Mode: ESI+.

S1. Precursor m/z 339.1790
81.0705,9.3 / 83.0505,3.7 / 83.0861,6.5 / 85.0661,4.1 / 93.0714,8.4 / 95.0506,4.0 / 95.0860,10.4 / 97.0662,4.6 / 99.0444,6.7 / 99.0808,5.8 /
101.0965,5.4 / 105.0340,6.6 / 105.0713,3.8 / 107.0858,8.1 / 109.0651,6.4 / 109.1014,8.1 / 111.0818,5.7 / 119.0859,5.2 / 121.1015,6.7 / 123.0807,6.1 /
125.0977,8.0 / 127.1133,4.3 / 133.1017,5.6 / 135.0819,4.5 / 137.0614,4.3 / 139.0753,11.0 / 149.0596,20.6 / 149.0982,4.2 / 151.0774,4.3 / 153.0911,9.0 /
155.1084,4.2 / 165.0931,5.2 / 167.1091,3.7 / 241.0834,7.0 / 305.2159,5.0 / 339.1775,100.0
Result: Low-mass fragments fit 133.1017 C10H13+, 123.0807 C8H11O+, 121.1015 C9H13+, 119.0859 C9H11+, 109.1014 C8H13+, 109.0651 C7H9O+, 107.0858 C8H11+, 101.0965 C6H13O+, 99.0808 C6H11O+, 99.0444 C5H7O2+, 95.0860 C7H11+, 83.0861 C6H11+, 81.0705 C6H9+. Formula candidates: C18H27O6+ (81% of fragment height). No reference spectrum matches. Observed at 257 s.

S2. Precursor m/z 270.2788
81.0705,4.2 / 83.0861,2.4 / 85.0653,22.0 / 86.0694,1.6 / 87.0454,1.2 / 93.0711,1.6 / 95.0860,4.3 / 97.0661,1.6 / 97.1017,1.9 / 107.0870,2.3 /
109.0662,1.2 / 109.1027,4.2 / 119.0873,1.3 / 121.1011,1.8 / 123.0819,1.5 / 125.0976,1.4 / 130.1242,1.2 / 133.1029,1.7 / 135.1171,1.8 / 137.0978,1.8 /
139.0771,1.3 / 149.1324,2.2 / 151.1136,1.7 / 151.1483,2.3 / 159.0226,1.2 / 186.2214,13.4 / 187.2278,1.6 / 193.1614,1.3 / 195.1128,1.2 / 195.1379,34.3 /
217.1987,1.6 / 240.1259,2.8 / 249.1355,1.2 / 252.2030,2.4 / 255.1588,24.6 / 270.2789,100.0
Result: Best ion formula, uncertain: C17H36NO+. Observed at 256 s.

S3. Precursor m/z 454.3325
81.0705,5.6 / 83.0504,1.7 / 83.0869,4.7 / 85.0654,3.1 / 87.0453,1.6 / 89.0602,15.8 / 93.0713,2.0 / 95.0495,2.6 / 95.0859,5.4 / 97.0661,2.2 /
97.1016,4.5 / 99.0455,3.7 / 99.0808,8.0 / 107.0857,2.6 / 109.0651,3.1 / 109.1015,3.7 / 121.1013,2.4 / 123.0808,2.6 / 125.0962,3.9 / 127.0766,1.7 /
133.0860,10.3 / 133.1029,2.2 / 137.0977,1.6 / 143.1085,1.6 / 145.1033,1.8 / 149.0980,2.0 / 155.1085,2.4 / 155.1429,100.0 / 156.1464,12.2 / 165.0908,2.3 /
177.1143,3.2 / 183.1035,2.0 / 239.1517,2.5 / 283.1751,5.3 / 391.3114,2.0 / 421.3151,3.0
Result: Low-mass fragments fit 155.1429 C10H19O+, 133.0860 C6H13O3+, 99.0808 C6H11O+, 95.0859 C7H11+, 89.0602 C4H9O2+, 81.0705 C6H9+. Possible markers: 89.0602 (polyethylene glycol unit). Formula: undetermined. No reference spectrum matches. Observed at 249 s.

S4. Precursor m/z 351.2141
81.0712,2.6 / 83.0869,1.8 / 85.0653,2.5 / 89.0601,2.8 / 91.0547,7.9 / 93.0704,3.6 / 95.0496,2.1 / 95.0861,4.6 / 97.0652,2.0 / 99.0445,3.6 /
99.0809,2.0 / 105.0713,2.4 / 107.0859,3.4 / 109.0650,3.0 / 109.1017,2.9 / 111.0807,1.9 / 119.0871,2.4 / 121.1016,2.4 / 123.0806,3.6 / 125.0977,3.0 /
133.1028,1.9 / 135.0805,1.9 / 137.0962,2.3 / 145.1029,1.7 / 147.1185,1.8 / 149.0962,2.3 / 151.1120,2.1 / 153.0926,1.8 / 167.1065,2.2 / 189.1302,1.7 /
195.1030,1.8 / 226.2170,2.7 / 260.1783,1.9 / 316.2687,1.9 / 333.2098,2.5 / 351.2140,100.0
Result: Low-mass fragments fit 151.1120 C10H15O+, 149.0962 C10H13O+, 137.0962 C9H13O+, 135.0805 C9H11O+, 123.0806 C8H11O+, 121.1016 C9H13+, 111.0807 C7H11O+, 109.1017 C8H13+, 109.0650 C7H9O+, 107.0859 C8H11+, 99.0809 C6H11O+, 99.0445 C5H7O2+, 97.0652 C6H9O+, 95.0861 C7H11+, 95.0496 C6H7O+, 93.0704 C7H9+, 91.0547 C7H7+, 89.0601 C4H9O2+, 85.0653 C5H9O+. Possible markers: 91.0547 (benzyl or tropylium), 89.0601 (polyethylene glycol unit). Formula: undetermined. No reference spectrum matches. Observed at 248 s.

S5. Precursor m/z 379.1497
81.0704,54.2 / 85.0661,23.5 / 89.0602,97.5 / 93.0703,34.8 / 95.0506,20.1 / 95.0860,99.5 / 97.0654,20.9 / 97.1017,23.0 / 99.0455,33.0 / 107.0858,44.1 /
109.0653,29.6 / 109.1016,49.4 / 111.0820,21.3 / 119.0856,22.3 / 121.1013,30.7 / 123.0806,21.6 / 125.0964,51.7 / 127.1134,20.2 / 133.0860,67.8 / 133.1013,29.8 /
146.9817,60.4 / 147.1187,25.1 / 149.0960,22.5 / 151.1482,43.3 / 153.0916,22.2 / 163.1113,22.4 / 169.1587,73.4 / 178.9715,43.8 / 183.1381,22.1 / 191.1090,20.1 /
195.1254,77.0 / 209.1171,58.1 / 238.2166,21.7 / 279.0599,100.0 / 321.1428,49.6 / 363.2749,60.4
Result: Low-mass fragments fit 169.1587 C11H21O+, 153.0916 C9H13O2+, 151.1482 C11H19+, 149.0960 C10H13O+, 133.1013 C10H13+, 133.0860 C6H13O3+, 125.0964 C8H13O+, 123.0806 C8H11O+, 121.1013 C9H13+, 119.0856 C9H11+, 109.1016 C8H13+, 109.0653 C7H9O+, 107.0858 C8H11+, 97.1017 C7H13+, 97.0654 C6H9O+, 95.0860 C7H11+, 93.0703 C7H9+, 89.0602 C4H9O2+, 81.0704 C6H9+. Possible markers: 133.0860 (polyethylene glycol unit), 89.0602 (polyethylene glycol unit). Formula: undetermined. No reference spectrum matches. Observed at 253 s.

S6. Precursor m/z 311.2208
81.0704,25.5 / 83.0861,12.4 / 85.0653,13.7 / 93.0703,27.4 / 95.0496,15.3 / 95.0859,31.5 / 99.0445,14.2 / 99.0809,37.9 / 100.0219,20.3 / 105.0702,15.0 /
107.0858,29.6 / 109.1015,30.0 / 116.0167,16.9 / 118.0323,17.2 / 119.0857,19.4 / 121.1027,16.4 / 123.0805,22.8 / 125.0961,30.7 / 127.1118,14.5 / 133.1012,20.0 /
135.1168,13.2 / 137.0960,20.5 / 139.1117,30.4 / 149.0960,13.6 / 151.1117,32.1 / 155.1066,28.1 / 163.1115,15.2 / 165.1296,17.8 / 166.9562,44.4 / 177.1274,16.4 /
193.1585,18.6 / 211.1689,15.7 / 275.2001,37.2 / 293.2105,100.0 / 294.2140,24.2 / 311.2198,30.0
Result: Best ion formula, uncertain: C18H31O4+. Confidence 0.59. Observed at 249 s.
Fragment ions: 311.2198 C18H31O4+ precursor | 293.2105 C18H29O3+ loss of H2O | 275.2001 C18H27O2+ loss of 2 H2O | 211.1689 C13H23O2+ | 193.1585 C13H21O+ | 177.1274 C12H17O+ | 163.1115 C11H15O+ | 155.1066 C9H15O2+ | 151.1117 C10H15O+ | 149.0960 C10H13O+ | 139.1117 C9H15O+ | 137.0960 C9H13O+ | 135.1168 C10H15+ | 133.1012 C10H13+ | 127.1118 C8H15O+ | 125.0961 C8H13O+ | 123.0805 C8H11O+ | 119.0857 C9H11+ | 109.1015 C8H13+ | 107.0858 C8H11+ | 105.0702 C8H9+ | 99.0809 C6H11O+ | 99.0445 C5H7O2+ | 95.0859 C7H11+ | 95.0496 C6H7O+ | 93.0703 C7H9+ | 85.0653 C5H9O+ | 83.0861 C6H11+ | 81.0704 C6H9+

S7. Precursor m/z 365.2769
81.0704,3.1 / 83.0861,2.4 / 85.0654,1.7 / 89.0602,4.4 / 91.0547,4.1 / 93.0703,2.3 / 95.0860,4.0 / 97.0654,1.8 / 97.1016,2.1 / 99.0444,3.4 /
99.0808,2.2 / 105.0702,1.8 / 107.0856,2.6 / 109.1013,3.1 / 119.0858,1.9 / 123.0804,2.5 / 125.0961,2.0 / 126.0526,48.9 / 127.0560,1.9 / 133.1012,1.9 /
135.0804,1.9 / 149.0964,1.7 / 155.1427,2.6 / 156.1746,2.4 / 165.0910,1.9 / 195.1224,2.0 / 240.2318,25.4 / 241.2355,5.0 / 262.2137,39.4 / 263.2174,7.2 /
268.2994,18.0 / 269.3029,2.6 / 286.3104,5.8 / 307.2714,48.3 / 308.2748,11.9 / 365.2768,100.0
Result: [M+Na]+ of C19H38N2O3; probably Lauramidopropyl betaine, CCCCCCCCCCCC(=O)NCCC[N+](C)(C)CC(=O)[O-] or a near isomer. Confidence 0.82. Observed at 258 s.
Candidates for C19H38N2O3 [M+Na]+, with the chance of each: Lauramidopropyl betaine, CCCCCCCCCCCC(=O)NCCC[N+](C)(C)CC(=O)[O-] 82% | not listed 18%
Fragment ions: 365.2768 C19H38N2NaO3+ precursor | 307.2714 C17H36N2NaO+ loss of C2H2O2 | 268.2994 C18H38N+ loss of CNNaO3 | 262.2137 C15H29NNaO+ | 240.2318 C15H30NO+ | 156.1746 C10H22N+ | 155.1427 C10H19O+ | 126.0526 C4H9NNaO2+ | 125.0961 C8H13O+ | 123.0804 C8H11O+ | 109.1013 C8H13+ | 107.0856 C8H11+ | 99.0808 C6H11O+ | 99.0444 C5H7O2+ | 97.1016 C7H13+ | 95.0860 C7H11+ | 93.0703 C7H9+ | 91.0547 C7H7+ | 83.0861 C6H11+ | 81.0704 C6H9+

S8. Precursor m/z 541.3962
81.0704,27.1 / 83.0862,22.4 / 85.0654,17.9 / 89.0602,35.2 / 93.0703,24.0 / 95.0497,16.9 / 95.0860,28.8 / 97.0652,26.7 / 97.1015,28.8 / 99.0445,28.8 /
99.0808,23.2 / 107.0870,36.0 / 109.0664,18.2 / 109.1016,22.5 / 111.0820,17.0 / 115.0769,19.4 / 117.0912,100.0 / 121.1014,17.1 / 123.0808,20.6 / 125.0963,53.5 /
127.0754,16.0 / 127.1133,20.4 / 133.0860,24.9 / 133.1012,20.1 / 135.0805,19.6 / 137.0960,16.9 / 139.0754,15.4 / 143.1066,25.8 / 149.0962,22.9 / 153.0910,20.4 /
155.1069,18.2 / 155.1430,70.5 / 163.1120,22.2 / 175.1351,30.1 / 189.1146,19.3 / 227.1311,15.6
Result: Tentatively PPG (9), CC(O)COC(C)COC(C)COC(C)COC(C)COC(C)COC(C)COC(C)COC(C)CO (C27H56O10, [M+H]+). This scan alone may not settle the call. Confidence 0.53. Observed at 257 s.
Candidates for C27H56O10 [M+H]+, with the chance of each: PPG (9), CC(O)COC(C)COC(C)COC(C)COC(C)COC(C)COC(C)COC(C)COC(C)CO 53% | not listed 47%
Fragment ions: 163.1120 C11H15O+ | 155.1430 C10H19O+ | 155.1069 C9H15O2+ | 153.0910 C9H13O2+ | 149.0962 C10H13O+ | 143.1066 C8H15O2+ | 139.0754 C8H11O2+ | 137.0960 C9H13O+ | 135.0805 C9H11O+ | 133.1012 C10H13+ | 133.0860 C6H13O3+ | 127.0754 C7H11O2+ | 125.0963 C8H13O+ | 123.0808 C8H11O+ | 121.1014 C9H13+ | 117.0912 C6H13O2+ | 109.1016 C8H13+ | 99.0808 C6H11O+ | 99.0445 C5H7O2+ | 97.1015 C7H13+ | 97.0652 C6H9O+ | 95.0860 C7H11+ | 95.0497 C6H7O+ | 93.0703 C7H9+ | 89.0602 C4H9O2+ | 85.0654 C5H9O+ | 83.0862 C6H11+ | 81.0704 C6H9+

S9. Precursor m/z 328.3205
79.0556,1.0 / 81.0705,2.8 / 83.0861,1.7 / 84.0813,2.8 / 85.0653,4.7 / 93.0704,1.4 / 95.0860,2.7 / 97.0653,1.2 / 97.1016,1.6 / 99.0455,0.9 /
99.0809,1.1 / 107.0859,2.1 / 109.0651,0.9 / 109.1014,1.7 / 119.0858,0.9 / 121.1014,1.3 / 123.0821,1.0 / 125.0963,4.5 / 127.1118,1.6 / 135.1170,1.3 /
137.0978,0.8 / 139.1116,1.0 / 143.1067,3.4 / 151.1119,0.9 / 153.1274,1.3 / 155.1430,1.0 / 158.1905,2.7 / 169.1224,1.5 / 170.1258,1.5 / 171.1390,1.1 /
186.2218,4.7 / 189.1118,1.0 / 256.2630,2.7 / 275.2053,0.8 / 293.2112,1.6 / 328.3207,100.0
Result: Best ion formula, uncertain: C20H42NO2+. Confidence 0.79. Observed at 257 s.
Fragment ions: 328.3207 C20H42NO2+ precursor | 256.2630 C16H34NO+ loss of C4H8O | 186.2218 C12H28N+ | 169.1224 C10H17O2+ | 158.1905 C10H24N+ | 155.1430 C10H19O+ | 153.1274 C10H17O+ | 151.1119 C10H15O+ | 143.1067 C8H15O2+ | 139.1116 C9H15O+ | 135.1170 C10H15+ | 127.1118 C8H15O+ | 125.0963 C8H13O+ | 121.1014 C9H13+ | 119.0858 C9H11+ | 109.1014 C8H13+ | 109.0651 C7H9O+ | 107.0859 C8H11+ | 99.0809 C6H11O+ | 97.1016 C7H13+ | 97.0653 C6H9O+ | 95.0860 C7H11+ | 93.0704 C7H9+ | 85.0653 C5H9O+ | 84.0813 C5H10N+ | 83.0861 C6H11+ | 81.0705 C6H9+

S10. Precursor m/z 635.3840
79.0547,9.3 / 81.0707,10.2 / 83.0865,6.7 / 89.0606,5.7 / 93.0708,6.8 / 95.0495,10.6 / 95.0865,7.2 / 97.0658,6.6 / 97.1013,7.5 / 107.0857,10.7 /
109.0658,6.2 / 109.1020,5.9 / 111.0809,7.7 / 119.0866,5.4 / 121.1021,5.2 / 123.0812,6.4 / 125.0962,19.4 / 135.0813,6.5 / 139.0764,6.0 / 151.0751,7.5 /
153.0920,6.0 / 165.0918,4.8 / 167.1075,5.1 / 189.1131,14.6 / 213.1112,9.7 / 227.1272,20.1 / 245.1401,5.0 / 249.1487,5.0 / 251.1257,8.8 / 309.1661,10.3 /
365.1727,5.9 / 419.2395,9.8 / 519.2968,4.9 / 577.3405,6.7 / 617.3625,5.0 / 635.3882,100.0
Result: Low-mass fragments fit 125.0962 C8H13O+, 111.0809 C7H11O+, 107.0857 C8H11+, 97.1013 C7H13+, 95.0495 C6H7O+, 79.0547 C6H7+. Formula: undetermined. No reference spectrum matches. Observed at 249 s.

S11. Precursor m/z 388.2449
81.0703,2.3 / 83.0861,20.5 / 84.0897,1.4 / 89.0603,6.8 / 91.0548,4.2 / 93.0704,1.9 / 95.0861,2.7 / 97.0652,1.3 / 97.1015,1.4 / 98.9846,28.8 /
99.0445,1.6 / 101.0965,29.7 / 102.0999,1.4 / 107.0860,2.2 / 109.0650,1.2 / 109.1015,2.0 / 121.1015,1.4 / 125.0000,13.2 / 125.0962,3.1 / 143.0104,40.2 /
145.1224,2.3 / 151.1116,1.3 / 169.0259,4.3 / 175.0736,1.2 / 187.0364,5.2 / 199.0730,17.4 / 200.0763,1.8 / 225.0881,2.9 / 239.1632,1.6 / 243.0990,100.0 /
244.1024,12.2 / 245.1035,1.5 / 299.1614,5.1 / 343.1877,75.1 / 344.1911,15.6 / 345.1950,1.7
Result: Likely formula C16H35O7P ([M+NH4]+, ion C16H39NO7P+). Confidence 0.76. Observed at 248 s.
Fragment ions: 343.1877 C14H32O7P+ loss of C2H7N | 299.1614 C12H28O6P+ loss of C4H11NO | 243.0990 C8H20O6P+ | 199.0730 C6H16O5P+ | 187.0364 C4H12O6P+ | 169.0259 C4H10O5P+ | 143.0104 C2H8O5P+ | 125.0000 C2H6O4P+ | 101.0965 C6H13O+ | 98.9846 H4O4P+ | 91.0548 C7H7+ | 89.0603 C4H9O2+ | 83.0861 C6H11+

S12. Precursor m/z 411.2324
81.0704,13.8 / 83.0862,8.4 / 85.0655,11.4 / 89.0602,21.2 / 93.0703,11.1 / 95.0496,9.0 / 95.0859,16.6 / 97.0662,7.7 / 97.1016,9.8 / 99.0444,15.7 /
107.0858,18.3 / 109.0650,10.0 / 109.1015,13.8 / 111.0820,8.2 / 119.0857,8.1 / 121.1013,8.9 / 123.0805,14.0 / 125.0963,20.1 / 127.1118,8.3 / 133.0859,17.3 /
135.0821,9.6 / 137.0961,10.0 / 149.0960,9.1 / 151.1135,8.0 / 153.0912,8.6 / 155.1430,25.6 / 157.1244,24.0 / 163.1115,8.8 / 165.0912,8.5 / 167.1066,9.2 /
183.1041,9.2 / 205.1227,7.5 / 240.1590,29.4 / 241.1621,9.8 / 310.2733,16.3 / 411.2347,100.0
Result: Low-mass fragments fit 163.1115 C11H15O+, 155.1430 C10H19O+, 149.0960 C10H13O+, 137.0961 C9H13O+, 133.0859 C6H13O3+, 127.1118 C8H15O+, 125.0963 C8H13O+, 123.0805 C8H11O+, 121.1013 C9H13+, 119.0857 C9H11+, 109.1015 C8H13+, 109.0650 C7H9O+, 107.0858 C8H11+, 99.0444 C5H7O2+, 97.1016 C7H13+, 95.0859 C7H11+, 95.0496 C6H7O+, 93.0703 C7H9+, 89.0602 C4H9O2+, 85.0655 C5H9O+, 83.0862 C6H11+, 81.0704 C6H9+. Possible markers: 133.0859 (polyethylene glycol unit), 89.0602 (polyethylene glycol unit). Formula: undetermined. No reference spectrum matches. Observed at 250 s.

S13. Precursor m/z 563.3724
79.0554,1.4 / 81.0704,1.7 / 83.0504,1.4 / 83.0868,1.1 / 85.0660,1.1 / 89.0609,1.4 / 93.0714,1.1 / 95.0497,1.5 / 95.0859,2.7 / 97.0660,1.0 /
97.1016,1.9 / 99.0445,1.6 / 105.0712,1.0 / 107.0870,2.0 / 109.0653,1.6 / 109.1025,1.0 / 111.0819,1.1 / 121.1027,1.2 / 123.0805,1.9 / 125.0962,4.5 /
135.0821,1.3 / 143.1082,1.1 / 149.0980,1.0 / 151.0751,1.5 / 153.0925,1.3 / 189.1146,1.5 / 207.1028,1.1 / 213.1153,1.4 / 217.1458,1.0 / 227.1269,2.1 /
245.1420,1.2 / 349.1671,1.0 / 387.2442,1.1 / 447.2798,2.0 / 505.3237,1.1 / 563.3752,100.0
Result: Low-mass fragments fit 125.0962 C8H13O+, 123.0805 C8H11O+, 109.0653 C7H9O+, 99.0445 C5H7O2+, 97.1016 C7H13+, 95.0859 C7H11+, 95.0497 C6H7O+, 81.0704 C6H9+. Formula: undetermined. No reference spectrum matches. Observed at 251 s.

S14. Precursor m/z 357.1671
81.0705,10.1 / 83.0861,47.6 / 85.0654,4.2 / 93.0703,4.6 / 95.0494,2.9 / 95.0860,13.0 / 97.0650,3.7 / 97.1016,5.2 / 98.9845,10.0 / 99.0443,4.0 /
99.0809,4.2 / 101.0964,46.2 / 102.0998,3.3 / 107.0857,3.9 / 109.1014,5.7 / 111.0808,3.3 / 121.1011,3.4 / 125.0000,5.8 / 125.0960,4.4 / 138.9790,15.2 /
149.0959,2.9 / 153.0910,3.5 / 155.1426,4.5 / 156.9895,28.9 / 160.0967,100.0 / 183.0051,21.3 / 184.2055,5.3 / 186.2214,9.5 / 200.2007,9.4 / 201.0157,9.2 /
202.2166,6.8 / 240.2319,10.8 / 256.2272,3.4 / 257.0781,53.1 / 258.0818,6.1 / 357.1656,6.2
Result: Likely formula C14H29O8P ([M+H]+, ion C14H30O8P+). Confidence 0.80. Observed at 252 s.
Fragment ions: 357.1656 C14H30O8P+ precursor | 257.0781 C8H18O7P+ | 201.0157 C4H10O7P+ | 183.0051 C4H8O6P+ | 156.9895 C2H6O6P+ | 155.1426 C10H19O+ | 138.9790 C2H4O5P+ | 125.0960 C8H13O+ | 125.0000 C2H6O4P+ | 109.1014 C8H13+ | 101.0964 C6H13O+ | 99.0809 C6H11O+ | 98.9845 H4O4P+ | 97.1016 C7H13+ | 95.0860 C7H11+ | 93.0703 C7H9+ | 85.0654 C5H9O+ | 83.0861 C6H11+ | 81.0705 C6H9+

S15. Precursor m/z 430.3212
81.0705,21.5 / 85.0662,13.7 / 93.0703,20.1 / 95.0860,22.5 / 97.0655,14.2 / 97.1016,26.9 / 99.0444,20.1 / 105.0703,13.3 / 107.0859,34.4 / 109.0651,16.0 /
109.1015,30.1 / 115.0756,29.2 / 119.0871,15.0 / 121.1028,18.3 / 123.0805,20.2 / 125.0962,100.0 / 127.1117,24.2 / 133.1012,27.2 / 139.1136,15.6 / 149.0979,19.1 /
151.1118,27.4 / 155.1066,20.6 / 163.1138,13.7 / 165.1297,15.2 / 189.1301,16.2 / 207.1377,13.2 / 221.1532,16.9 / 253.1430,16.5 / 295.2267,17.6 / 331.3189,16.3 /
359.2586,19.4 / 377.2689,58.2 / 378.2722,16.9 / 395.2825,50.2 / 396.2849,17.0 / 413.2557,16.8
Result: Low-mass fragments fit 155.1066 C9H15O2+, 151.1118 C10H15O+, 133.1012 C10H13+, 127.1117 C8H15O+, 125.0962 C8H13O+, 123.0805 C8H11O+, 115.0756 C6H11O2+, 109.1015 C8H13+, 109.0651 C7H9O+, 107.0859 C8H11+, 105.0703 C8H9+, 99.0444 C5H7O2+, 97.1016 C7H13+, 97.0655 C6H9O+, 95.0860 C7H11+, 93.0703 C7H9+, 81.0705 C6H9+. Formula: undetermined. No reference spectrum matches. Observed at 256 s.

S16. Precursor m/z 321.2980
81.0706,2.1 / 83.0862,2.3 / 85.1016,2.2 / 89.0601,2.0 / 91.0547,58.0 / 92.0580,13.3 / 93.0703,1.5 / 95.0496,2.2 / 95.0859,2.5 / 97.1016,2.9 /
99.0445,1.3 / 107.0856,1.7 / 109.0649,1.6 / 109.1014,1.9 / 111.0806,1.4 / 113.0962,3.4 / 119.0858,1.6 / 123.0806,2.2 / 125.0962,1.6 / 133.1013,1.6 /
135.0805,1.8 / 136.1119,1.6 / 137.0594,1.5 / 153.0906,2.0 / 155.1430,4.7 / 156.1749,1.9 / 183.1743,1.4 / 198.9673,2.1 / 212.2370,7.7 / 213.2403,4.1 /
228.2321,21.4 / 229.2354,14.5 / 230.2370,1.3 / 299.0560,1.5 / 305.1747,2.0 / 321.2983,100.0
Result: Best ion formula, uncertain: C21H38NO+. What was isolated is the M+1 isotope of that ion. Confidence 0.56. Observed at 250 s.

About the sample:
Source given for the study: drinking fountain
MS platform: Q Exactive
Preparation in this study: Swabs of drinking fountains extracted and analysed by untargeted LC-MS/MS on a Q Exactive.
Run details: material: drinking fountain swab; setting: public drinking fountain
Study: Wide MS Course Human Habitat Group 5
Tags: Metabolomics, Meta-metabolimcs
